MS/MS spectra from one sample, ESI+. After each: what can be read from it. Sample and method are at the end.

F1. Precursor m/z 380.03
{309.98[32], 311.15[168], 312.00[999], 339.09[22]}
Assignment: Reads as inorganic or metal-containing ion. A better scan would help confirm this. Estimated probability 0.78. Elutes at 30.9 min. Energy setting: 35.

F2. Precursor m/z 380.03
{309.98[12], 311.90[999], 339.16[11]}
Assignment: Reads as inorganic or metal-containing ion. A better scan would help confirm this. Estimated probability 0.78. Elutes at 31.9 min. Energy setting: 35.

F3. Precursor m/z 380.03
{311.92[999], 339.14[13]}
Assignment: Reads as inorganic or metal-containing ion. A better scan would help confirm this. Estimated probability 0.78. Elutes at 30.9 min. Energy setting: 35.

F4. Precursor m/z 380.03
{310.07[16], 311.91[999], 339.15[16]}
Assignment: Reads as inorganic or metal-containing ion. A better scan would help confirm this. Estimated probability 0.78. Elutes at 31.0 min. Energy setting: 35.

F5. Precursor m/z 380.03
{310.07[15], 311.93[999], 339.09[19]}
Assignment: Reads as inorganic or metal-containing ion. A better scan would help confirm this. Estimated probability 0.78. Elutes at 31.1 min. Energy setting: 35.

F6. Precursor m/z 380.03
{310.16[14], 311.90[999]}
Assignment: Reads as inorganic or metal-containing ion. A better scan would help confirm this. Estimated probability 0.78. Elutes at 31.9 min. Energy setting: 35.

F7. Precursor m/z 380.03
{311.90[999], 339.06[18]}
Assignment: Reads as inorganic or metal-containing ion. A better scan would help confirm this. Estimated probability 0.78. Elutes at 31.1 min. Energy setting: 35.

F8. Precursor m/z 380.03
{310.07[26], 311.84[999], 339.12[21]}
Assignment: Reads as inorganic or metal-containing ion. A better scan would help confirm this. Estimated probability 0.78. Elutes at 30.5 min. Energy setting: 35.

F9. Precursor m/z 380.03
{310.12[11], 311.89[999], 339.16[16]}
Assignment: Reads as inorganic or metal-containing ion. A better scan would help confirm this. Estimated probability 0.78. Elutes at 30.8 min. Energy setting: 35.

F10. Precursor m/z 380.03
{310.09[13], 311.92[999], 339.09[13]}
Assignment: Reads as inorganic or metal-containing ion. A better scan would help confirm this. Estimated probability 0.78. Elutes at 31.9 min. Energy setting: 35.

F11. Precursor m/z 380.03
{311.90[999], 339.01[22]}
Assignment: Reads as inorganic or metal-containing ion. A better scan would help confirm this. Estimated probability 0.78. Elutes at 31.2 min. Energy setting: 35.

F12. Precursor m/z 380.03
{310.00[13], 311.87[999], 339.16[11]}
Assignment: Reads as inorganic or metal-containing ion. A better scan would help confirm this. Estimated probability 0.78. Elutes at 31.9 min. Energy setting: 35.

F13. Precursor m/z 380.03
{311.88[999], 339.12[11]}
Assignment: Reads as inorganic or metal-containing ion. Estimated probability 0.80. Elutes at 32.0 min. Energy setting: 35.

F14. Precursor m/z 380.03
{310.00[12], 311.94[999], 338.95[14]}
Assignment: Reads as inorganic or metal-containing ion. A better scan would help confirm this. Estimated probability 0.78. Elutes at 30.9 min. Energy setting: 35.

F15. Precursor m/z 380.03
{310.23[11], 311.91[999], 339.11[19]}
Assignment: Reads as inorganic or metal-containing ion. A better scan would help confirm this. Estimated probability 0.78. Elutes at 31.1 min. Energy setting: 35.

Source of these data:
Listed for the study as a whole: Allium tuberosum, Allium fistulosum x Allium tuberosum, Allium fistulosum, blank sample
Acquired on: LTQ-FT (Thermo Fisher Scientific)
Sample metadata: cultivar: Kinumidori; tissue: leaf; organism: Allium tuberosum
Study: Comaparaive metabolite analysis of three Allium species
